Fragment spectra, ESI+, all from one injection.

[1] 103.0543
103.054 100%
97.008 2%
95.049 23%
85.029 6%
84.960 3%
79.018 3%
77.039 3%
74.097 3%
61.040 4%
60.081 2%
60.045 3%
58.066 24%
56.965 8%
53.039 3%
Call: Composition C8H7+; not identified further. This ion alone may not settle the call. Elutes at 0.5 min.

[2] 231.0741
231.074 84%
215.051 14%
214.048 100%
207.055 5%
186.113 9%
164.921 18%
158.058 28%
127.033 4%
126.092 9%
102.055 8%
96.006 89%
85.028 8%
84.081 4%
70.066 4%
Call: [M+Na]+ of C10H12N2O3, probably Kynurenine, Nc1ccccc1C(=O)CC(N)C(=O)O. Likely class: Organooxygen compounds. Elutes at 0.5 min.
Assigned peaks: 231.074 C10H12N2NaO3+ (precursor); 214.048 C10H9NNaO3+ (NH3 lost); 158.058 C8H9NNaO+ (C2H3NO2 lost); 126.092 C7H12NO+; 102.055 C4H8NO2+; 96.006 C2H3NNaO2+; 85.028 C4H5O2+; 84.081 C5H10N+; 70.066 C4H8N+
Possible structures for C10H12N2O3 [M+Na]+ (probability): Kynurenine, Nc1ccccc1C(=O)CC(N)C(=O)O: 83%; other: 17%

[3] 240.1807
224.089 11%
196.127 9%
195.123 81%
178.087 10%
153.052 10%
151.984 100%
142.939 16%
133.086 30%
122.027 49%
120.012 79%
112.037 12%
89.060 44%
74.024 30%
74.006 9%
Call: Ion formula probably C10H26NO5+. Elutes at 0.6 min.

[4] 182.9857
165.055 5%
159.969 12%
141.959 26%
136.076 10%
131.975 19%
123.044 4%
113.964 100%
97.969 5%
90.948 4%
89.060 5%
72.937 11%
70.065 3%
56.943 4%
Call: Reads as inorganic or metal-containing ion. Elutes at 0.6 min.

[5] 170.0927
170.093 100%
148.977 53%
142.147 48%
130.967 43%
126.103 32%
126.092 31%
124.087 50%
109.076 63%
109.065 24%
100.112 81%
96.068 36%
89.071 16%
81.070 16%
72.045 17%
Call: Composition C7H12N3O2+; not identified further. Elutes at 0.6 min.

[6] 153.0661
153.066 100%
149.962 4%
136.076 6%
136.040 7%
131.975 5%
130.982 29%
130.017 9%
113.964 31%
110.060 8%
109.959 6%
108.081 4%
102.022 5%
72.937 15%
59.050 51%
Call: Ion C7H9N2O2+, likely [M+H]+ of C7H8N2O2; structure open. Elutes at 0.6 min.

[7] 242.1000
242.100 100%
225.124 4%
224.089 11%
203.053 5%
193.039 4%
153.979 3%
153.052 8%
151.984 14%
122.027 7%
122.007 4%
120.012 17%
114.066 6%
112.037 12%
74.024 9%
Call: Composition C9H17NNaO5+; not identified further. Elutes at 0.6 min.

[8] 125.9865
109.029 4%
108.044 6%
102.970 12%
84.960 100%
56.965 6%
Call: Likely calcium adduct ion: CaC3H4NO2+. Elutes at 0.6 min.

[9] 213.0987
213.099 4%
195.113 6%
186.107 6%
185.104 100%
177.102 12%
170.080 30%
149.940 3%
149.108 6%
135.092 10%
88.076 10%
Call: Tentatively CN(C=O)c1c(N)n(C)c(=O)n(C)c1=O (C8H12N4O3, [M+H]+). Likely class: Diazines. Elutes at 0.6 min.
Assigned peaks: 213.099 C8H13N4O3+ (precursor); 185.104 C7H13N4O2+ (CO lost); 170.080 C6H10N4O2+•; 88.076 C4H10NO+
Possible structures for C8H12N4O3 [M+H]+ (probability): CN(C=O)c1c(N)n(C)c(=O)n(C)c1=O: 66%; other: 34%

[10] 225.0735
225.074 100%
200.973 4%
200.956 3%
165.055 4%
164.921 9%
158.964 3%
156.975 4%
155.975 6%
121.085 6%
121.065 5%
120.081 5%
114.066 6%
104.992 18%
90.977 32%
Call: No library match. No confident formula. Low-mass fragments fit 120.081 C8H10N+, 114.066 C4H8N3O+. Elutes at 0.6 min.

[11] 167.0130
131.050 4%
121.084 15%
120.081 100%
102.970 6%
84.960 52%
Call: Likely calcium adduct ion: CaC5H7N2O2+. A better scan would help confirm this. Elutes at 0.7 min.

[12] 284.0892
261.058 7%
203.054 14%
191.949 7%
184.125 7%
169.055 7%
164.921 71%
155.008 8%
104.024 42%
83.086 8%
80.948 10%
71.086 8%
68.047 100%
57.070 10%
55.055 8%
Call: Ion formula probably C14H15NNaO4+. This ion alone may not settle the call. Elutes at 0.7 min.
Assigned peaks: 83.086 C6H11+; 71.086 C5H11+; 68.047 C2H7NNa+; 57.070 C4H9+; 55.055 C4H7+

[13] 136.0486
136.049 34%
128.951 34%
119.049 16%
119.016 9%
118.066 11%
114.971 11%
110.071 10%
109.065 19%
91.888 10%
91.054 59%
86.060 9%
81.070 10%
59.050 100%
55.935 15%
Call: Ion formula probably C4H7N3NaO+. This ion alone may not settle the call. Elutes at 0.7 min.

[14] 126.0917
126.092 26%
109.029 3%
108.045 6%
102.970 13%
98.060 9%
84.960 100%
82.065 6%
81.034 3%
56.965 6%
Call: Composition C7H12NO+; not identified further. Possibly formed in the source. Some main peaks are unassigned, so the spectrum may be mixed. Elutes at 0.7 min.

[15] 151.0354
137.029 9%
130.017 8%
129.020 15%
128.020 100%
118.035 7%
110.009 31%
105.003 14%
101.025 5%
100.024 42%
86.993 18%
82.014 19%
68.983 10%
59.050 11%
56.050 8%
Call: Likely magnesium adduct ion: MgC5H7N2O2+. Elutes at 0.7 min.

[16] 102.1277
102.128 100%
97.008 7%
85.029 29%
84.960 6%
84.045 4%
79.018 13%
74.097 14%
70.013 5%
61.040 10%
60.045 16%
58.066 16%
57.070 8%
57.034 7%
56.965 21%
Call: Ion C6H16N+, likely [M+H]+ of C6H15N; structure open. Elutes at 0.7 min.

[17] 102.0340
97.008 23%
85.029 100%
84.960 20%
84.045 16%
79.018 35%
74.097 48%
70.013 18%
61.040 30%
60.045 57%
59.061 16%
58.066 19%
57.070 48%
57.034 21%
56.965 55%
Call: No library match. No confident formula. Elutes at 0.7 min.

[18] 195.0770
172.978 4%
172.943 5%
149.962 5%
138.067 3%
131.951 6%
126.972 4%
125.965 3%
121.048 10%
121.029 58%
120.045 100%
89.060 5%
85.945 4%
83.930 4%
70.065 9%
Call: [M+H]+ of C9H10N2O3, probably 4-Aminohippuric acid, Nc1ccc(C(=O)NCC(=O)O)cc1. Likely class: Benzene and substituted derivatives. Elutes at 0.7 min.
Assigned peaks: 121.029 C7H5O2+ (C2H6N2O lost); 120.045 C7H6NO+ (*C(=O)c1ccc(N)cc1); 70.065 C4H8N+
Possible structures for C9H10N2O3 [M+H]+ (probability): 4-Aminohippuric acid, Nc1ccc(C(=O)NCC(=O)O)cc1: 84%; other: 16%

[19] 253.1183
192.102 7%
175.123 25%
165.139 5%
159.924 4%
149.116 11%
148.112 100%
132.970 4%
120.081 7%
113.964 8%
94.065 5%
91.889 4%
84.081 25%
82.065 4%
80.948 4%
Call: Ion formula probably C12H17N2O4+. Elutes at 0.7 min.
Assigned peaks: 192.102 C11H14NO2+ (CH3NO2 lost); 175.123 C11H15N2+ (CH2O4 lost); 165.139 C10H17N2+ (C2O4 lost); 148.112 C10H14N+; 120.081 C8H10N+; 94.065 C6H8N+; 84.081 C5H10N+

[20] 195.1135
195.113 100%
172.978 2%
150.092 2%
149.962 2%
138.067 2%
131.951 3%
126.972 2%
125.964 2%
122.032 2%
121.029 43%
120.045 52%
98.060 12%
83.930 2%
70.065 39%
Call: Ion formula probably C10H15N2O2+. Elutes at 0.8 min.
Assigned peaks: 195.113 C10H15N2O2+ (precursor); 121.029 C7H5O2+ (C3H10N2 lost); 120.045 C7H6NO+ (C3H9NO lost); 98.060 C5H8NO+ (C5H7NO lost); 70.065 C4H8N+
Possible structures for C10H14N2O2 [M+H]+ (probability): O=C1C2CCCN2C(=O)C2CCCN12: 40%; other: 60%

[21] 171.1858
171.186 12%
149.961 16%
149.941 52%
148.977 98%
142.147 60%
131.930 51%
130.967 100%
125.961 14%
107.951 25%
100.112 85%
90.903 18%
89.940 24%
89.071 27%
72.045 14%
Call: Ion C10H23N2+, likely [M+H]+ of C10H22N2; structure open. Some main peaks are unassigned, so the spectrum may be mixed. Elutes at 0.8 min.

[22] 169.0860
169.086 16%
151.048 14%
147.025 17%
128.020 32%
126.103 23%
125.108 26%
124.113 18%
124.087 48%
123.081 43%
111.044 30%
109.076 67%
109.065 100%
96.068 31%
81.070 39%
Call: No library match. No confident formula. Mass differences fit CH2O2 to 123.081, C2H4O2 to 109.065. Low-mass fragments fit 124.087 C6H10N3+, 123.081 C8H11O+, 111.044 C6H7O2+, 109.076 C6H9N2+, 109.065 C7H9O+, 81.070 C6H9+. Elutes at 0.8 min.

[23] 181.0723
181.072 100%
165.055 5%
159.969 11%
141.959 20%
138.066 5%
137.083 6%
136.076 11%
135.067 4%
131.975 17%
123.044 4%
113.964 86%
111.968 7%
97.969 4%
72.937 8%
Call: Composition C7H9N4O2+; not identified further. Some main peaks are unassigned, so the spectrum may be mixed. Elutes at 0.8 min.

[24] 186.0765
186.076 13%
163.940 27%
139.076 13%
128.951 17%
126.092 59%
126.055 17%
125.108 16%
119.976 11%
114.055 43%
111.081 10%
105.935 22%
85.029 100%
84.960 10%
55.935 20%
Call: Ion formula probably C8H12NO4+. This ion alone may not settle the call. Elutes at 0.8 min.
Assigned peaks: 186.076 C8H12NO4+ (precursor); 126.055 C6H8NO2+ (C2H4O2 lost); 114.055 C5H8NO2+ (C3H4O2 lost); 111.081 C7H11O+ (CHNO3 lost); 85.029 C4H5O2+

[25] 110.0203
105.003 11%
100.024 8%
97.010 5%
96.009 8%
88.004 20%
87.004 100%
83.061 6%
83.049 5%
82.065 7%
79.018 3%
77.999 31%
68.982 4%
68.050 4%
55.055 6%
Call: Likely magnesium adduct ion: MgC2H4N3O+. Elutes at 0.8 min.

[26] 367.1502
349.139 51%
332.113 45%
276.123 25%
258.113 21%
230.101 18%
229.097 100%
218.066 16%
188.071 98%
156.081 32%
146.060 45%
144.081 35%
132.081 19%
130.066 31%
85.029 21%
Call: [M+H]+ of C17H22N2O7; probably 1-beta-D-Glucopyranosyl-L-tryptophan, NC(Cc1cn(C2OC(CO)C(O)C(O)C2O)c2ccccc12)C(=O)O or a near isomer. Elutes at 0.8 min.
Assigned peaks: 349.139 C17H21N2O6+ (H2O lost); 332.113 C17H18NO6+ (H2O + NH3 lost); 276.123 C15H18NO4+ (C2H5NO3 lost); 258.113 C15H16NO3+; 229.097 C13H13N2O2+; 218.066 C8H12NO6+; 188.071 C11H10NO2+; 156.081 C11H10N+; 146.060 C9H8NO+; 144.081 C10H10N+; 132.081 C9H10N+; 130.066 C9H8N+; 85.029 C4H5O2+
Possible structures for C17H22N2O7 [M+H]+ (probability): Tryptophan 2-C-mannoside, NC(Cc1c(C2OC(CO)C(O)C(O)C2O)[nH]c2ccccc12)C(=O)O: 30%; 1-beta-D-Glucopyranosyl-L-tryptophan, NC(Cc1cn(C2OC(CO)C(O)C(O)C2O)c2ccccc12)C(=O)O: 22%; O=C(O)C1Cc2c([nH]c3ccccc23)C(C(O)C(O)C(O)C(O)CO)N1: 3%; other: 45%

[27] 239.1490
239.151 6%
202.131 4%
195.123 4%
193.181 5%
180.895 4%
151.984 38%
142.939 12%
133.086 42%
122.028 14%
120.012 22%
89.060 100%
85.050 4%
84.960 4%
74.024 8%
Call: Tentatively pentaethylene glycol, OCCOCCOCCOCCOCCO (C10H22O6, [M+H]+). Elutes at 0.9 min.
Assigned peaks: 239.151 C10H23O6+ (precursor); 195.123 C8H19O5+ (C2H4O lost); 133.086 C6H13O3+; 89.060 C4H9O2+
Possible structures for C10H22O6 [M+H]+ (probability): pentaethylene glycol, OCCOCCOCCOCCOCCO: 68%; other: 32%

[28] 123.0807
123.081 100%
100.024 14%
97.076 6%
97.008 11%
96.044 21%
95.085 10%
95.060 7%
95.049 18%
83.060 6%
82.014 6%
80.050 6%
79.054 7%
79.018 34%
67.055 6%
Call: Composition C8H11O+; not identified further. Possibly formed in the source. Elutes at 0.9 min.

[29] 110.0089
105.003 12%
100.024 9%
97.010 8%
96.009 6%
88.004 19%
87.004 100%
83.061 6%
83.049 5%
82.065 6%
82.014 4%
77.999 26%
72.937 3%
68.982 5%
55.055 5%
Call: Likely magnesium adduct ion: MgC3H4NO2+. Elutes at 0.9 min.

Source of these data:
Species: Homo sapiens
MS platform: Q Exactive
Study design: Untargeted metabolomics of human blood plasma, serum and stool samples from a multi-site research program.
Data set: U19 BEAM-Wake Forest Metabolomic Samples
